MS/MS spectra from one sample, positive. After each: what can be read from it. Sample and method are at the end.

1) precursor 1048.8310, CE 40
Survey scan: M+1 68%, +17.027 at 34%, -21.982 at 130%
79.0549=499 <C6H7+>
81.0707=469 <C6H9+>
88.1126=179
91.0548=1000 <C7H7+>
93.0703=388 <C7H9+>
95.0859=313 <C7H11+>
102.1281=169
105.0705=489 <C8H9+>
107.0859=226 <C8H11+>
109.1015=173 <C8H13+>
117.0701=284 <C9H9+>
119.0857=306 <C9H11+>
131.0855=511 <C10H11+>
133.1010=202 <C10H13+>
145.1014=310 <C11H13+>
701.5512=390 <C47H73O4+>
703.5634=196
727.5649=227 <C49H75O4+>
Identity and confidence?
Likely formula C69H106O6 ([M+NH4]+, ion C69H110NO6+). It comes off at 932 s.

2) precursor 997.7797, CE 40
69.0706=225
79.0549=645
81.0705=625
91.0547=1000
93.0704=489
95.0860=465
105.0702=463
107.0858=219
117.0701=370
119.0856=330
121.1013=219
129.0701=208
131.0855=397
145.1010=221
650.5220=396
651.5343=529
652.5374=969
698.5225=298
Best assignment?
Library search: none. No confident formula. Low-mass fragments fit 145.1010 C11H13+, 131.0855 C10H11+, 129.0701 C10H9+, 121.1013 C9H13+, 119.0856 C9H11+, 117.0701 C9H9+, 107.0858 C8H11+, 105.0702 C8H9+, 95.0860 C7H11+, 93.0704 C7H9+, 91.0547 C7H7+, 81.0705 C6H9+, 79.0549 C6H7+, 69.0706 C5H9+. The spectrum may be mixed. It comes off at 933 s.

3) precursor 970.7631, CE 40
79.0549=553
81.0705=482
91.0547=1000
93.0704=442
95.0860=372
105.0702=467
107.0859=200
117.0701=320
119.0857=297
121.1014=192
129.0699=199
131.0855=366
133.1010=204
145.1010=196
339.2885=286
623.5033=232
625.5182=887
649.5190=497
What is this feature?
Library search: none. No confident formula. Low-mass fragments fit 145.1010 C11H13+, 133.1010 C10H13+, 131.0855 C10H11+, 129.0699 C10H9+, 121.1014 C9H13+, 119.0857 C9H11+, 117.0701 C9H9+, 107.0859 C8H11+, 105.0702 C8H9+, 95.0860 C7H11+, 93.0704 C7H9+, 91.0547 C7H7+, 81.0705 C6H9+, 79.0549 C6H7+. The spectrum may be mixed. It comes off at 933 s.

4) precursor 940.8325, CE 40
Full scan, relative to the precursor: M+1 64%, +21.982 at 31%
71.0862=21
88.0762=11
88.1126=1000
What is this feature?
Best ion formula, uncertain: C60H110NO6+. It comes off at 933 s.

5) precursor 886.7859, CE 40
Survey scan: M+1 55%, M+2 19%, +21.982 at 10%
67.0550=195 <C5H7+>
81.0703=207 <C6H9+>
91.0551=178 <C7H7+>
97.1016=181 <C7H13+>
184.0033=139
184.0737=197 <C9H12O4+•>
211.8817=164
264.2682=1000 <C18H34N+>
277.1609=152 <C20H21O+>
296.1879=180 <C16H26NO4+>
308.0504=144
394.1273=157
394.7192=146
558.5621=202 <C38H72NO+>
596.0258=224
What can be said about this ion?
Best ion formula, uncertain: C56H104NO6+. It comes off at 933 s.

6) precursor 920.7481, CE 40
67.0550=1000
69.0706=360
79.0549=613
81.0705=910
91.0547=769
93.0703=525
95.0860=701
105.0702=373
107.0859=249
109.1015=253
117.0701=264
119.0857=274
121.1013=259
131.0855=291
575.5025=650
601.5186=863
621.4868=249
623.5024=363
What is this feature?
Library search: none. No confident formula. Low-mass fragments fit 131.0855 C10H11+, 121.1013 C9H13+, 119.0857 C9H11+, 117.0701 C9H9+, 109.1015 C8H13+, 107.0859 C8H11+, 105.0702 C8H9+, 95.0860 C7H11+, 93.0703 C7H9+, 91.0547 C7H7+, 81.0705 C6H9+, 79.0549 C6H7+, 69.0706 C5H9+, 67.0550 C5H7+. The spectrum may be mixed. It comes off at 933 s.

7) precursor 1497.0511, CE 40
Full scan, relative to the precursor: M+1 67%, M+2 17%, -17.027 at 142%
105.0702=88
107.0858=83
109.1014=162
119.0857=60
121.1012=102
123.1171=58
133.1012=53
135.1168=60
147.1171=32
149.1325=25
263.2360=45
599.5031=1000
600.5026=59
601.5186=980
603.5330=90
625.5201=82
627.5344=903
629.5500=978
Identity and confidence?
Composition C83H152NO17P2+; not identified further. Much of the strong signal is not assigned to this ion. It comes off at 933 s.

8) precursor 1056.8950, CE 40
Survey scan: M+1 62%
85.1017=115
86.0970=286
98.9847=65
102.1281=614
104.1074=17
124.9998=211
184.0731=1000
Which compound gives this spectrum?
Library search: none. No confident formula. Low-mass fragments fit 102.1281 C6H16N+, 86.0970 C5H12N+, 85.1017 C6H13+. It comes off at 933 s.

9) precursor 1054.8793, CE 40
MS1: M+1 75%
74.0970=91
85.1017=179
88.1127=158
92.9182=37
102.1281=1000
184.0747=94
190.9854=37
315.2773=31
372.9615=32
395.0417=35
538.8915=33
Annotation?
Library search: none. No confident formula. Low-mass fragments fit 102.1281 C6H16N+, 88.1127 C5H14N+, 85.1017 C6H13+, 74.0970 C4H12N+. It comes off at 934 s.

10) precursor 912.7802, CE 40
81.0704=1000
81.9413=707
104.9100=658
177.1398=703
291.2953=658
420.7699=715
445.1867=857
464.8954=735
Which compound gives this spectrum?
Best ion formula, uncertain: C58H104NO6+. The selected precursor is its M+2 isotope peak. The spectrum may be mixed. It comes off at 934 s.

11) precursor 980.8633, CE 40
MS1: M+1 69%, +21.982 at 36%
85.1017=189 <C6H13+>
102.1281=1000
What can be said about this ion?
Best ion formula, uncertain: C63H114NO6+. It comes off at 934 s.

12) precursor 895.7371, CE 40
67.0550=509 <C5H7+>
69.0707=259 <C5H9+>
71.0863=147 <C5H11+>
79.0549=336 <C6H7+>
81.0705=469 <C6H9+>
83.0861=181 <C6H11+>
91.0547=424 <C7H7+>
93.0704=274 <C7H9+>
95.0860=448 <C7H11+>
105.0703=208 <C8H9+>
109.1015=174 <C8H13+>
117.0701=160 <C9H9+>
121.1013=152 <C9H13+>
131.0856=172 <C10H11+>
549.4871=669
550.4904=1000
622.4905=169
624.5064=174
Identity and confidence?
Best ion formula, uncertain: C55H100NaO7+. This ion alone may not settle the call. The spectrum may be mixed. It comes off at 934 s.

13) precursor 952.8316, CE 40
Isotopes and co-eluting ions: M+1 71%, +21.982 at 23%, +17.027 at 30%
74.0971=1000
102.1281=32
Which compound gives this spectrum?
Best ion formula, uncertain: C61H110NO6+. It comes off at 935 s.

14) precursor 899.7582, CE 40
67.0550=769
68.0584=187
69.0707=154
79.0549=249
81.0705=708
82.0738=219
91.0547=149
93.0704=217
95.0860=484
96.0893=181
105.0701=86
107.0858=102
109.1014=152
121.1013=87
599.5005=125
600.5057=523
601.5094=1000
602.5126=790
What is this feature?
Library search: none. No confident formula. Low-mass fragments fit 121.1013 C9H13+, 109.1014 C8H13+, 107.0858 C8H11+, 105.0701 C8H9+, 95.0860 C7H11+, 93.0704 C7H9+, 91.0547 C7H7+, 81.0705 C6H9+, 79.0549 C6H7+, 69.0707 C5H9+, 67.0550 C5H7+. The spectrum may be mixed. It comes off at 935 s.

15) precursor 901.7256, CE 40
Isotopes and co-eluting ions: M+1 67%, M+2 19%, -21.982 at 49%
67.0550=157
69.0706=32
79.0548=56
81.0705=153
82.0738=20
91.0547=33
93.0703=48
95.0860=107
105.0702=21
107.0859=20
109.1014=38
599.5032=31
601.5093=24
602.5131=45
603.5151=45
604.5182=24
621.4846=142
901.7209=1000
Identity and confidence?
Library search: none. No confident formula. Low-mass fragments fit 109.1014 C8H13+, 107.0859 C8H11+, 105.0702 C8H9+, 95.0860 C7H11+, 93.0703 C7H9+, 91.0547 C7H7+, 81.0705 C6H9+, 79.0548 C6H7+, 69.0706 C5H9+, 67.0550 C5H7+. It comes off at 935 s.

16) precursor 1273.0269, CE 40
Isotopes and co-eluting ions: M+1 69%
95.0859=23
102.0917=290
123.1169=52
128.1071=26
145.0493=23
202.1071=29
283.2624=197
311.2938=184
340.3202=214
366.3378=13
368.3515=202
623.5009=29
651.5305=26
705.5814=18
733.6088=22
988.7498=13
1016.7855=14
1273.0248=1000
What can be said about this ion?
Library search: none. No confident formula. Low-mass fragments fit 123.1169 C9H15+, 95.0859 C7H11+. It comes off at 936 s.

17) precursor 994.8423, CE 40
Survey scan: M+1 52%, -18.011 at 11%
79.0549=13
88.1125=215 <C5H14N+>
89.1160=43
99.0808=67 <C6H11O+>
102.1279=26
116.1072=1000 <C6H14NO+>
116.1437=30
184.0728=14
649.5234=10
What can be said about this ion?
Best ion formula, uncertain: C63H112NO7+. This ion alone may not settle the call. It comes off at 936 s.

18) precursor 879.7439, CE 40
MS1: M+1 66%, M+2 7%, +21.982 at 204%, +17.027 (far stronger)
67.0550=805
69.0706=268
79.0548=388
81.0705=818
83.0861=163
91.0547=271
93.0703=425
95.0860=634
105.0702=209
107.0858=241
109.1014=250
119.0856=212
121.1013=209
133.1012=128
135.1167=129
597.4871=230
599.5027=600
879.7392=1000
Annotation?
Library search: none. No confident formula. Low-mass fragments fit 135.1167 C10H15+, 133.1012 C10H13+, 121.1013 C9H13+, 119.0856 C9H11+, 109.1014 C8H13+, 107.0858 C8H11+, 105.0702 C8H9+, 95.0860 C7H11+, 93.0703 C7H9+, 91.0547 C7H7+, 83.0861 C6H11+, 81.0705 C6H9+, 79.0548 C6H7+, 69.0706 C5H9+, 67.0550 C5H7+. It comes off at 936 s.

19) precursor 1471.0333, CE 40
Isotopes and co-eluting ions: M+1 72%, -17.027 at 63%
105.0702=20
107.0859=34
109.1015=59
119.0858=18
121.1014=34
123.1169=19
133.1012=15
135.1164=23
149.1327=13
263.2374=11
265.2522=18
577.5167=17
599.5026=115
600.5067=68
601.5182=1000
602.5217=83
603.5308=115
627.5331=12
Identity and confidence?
Composition C81H148NO17P2+; not identified further. The selected precursor is its M+2 isotope peak. It comes off at 937 s.

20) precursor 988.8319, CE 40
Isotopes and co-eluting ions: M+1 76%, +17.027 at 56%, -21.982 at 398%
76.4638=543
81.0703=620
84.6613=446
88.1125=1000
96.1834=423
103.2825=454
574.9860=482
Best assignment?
Best ion formula, uncertain: C64H110NO6+. Much of the strong signal is not assigned to this ion. It comes off at 937 s.

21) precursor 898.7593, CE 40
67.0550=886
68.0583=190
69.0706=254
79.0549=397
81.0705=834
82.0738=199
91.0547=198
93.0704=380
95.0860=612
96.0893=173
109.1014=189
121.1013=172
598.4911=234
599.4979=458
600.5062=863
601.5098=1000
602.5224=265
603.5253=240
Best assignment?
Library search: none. No confident formula. Low-mass fragments fit 121.1013 C9H13+, 109.1014 C8H13+, 95.0860 C7H11+, 93.0704 C7H9+, 91.0547 C7H7+, 81.0705 C6H9+, 79.0549 C6H7+, 69.0706 C5H9+, 67.0550 C5H7+. The spectrum may be mixed. It comes off at 937 s.

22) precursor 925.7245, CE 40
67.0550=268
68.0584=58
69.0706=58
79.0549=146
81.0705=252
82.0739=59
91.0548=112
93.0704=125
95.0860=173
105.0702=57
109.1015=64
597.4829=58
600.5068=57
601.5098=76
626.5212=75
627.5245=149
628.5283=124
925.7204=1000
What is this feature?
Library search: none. No confident formula. Low-mass fragments fit 109.1015 C8H13+, 105.0702 C8H9+, 95.0860 C7H11+, 93.0704 C7H9+, 91.0548 C7H7+, 81.0705 C6H9+, 79.0549 C6H7+, 69.0706 C5H9+, 67.0550 C5H7+. The spectrum may be mixed. It comes off at 937 s.

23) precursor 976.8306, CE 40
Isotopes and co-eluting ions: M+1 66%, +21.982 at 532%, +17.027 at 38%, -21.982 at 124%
74.0971=1000 <C4H12N+>
91.0547=14
Identity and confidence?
Best ion formula, uncertain: C61H111NNaO6+. This ion alone may not settle the call. It comes off at 937 s.

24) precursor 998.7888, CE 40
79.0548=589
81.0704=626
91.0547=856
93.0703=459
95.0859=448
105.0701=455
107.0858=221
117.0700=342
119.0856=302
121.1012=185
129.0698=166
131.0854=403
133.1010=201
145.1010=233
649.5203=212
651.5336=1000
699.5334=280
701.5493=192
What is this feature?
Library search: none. No confident formula. Low-mass fragments fit 145.1010 C11H13+, 133.1010 C10H13+, 131.0854 C10H11+, 129.0698 C10H9+, 121.1012 C9H13+, 119.0856 C9H11+, 117.0700 C9H9+, 107.0858 C8H11+, 105.0701 C8H9+, 95.0859 C7H11+, 93.0703 C7H9+, 91.0547 C7H7+, 81.0704 C6H9+, 79.0548 C6H7+. The spectrum may be mixed. It comes off at 938 s.

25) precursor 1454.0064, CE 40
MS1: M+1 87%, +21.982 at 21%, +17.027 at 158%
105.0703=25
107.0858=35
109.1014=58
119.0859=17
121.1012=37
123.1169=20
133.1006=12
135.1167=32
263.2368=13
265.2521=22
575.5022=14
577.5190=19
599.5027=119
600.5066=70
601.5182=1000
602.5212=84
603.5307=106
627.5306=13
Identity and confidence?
Best ion formula, uncertain: C81H147O17P2+. Much of the strong signal is not assigned to this ion. It comes off at 938 s.

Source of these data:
Organism: Mus musculus
MS platform: Thermo Q Exactive Plus Orbitrap
Genotype: Fgf21 floxed control (wild type)
Material: heart
Time: 2 weeks post-surgery
Method: positive ion mode, reversed phase C18
Treatment: sham surgery (control)
This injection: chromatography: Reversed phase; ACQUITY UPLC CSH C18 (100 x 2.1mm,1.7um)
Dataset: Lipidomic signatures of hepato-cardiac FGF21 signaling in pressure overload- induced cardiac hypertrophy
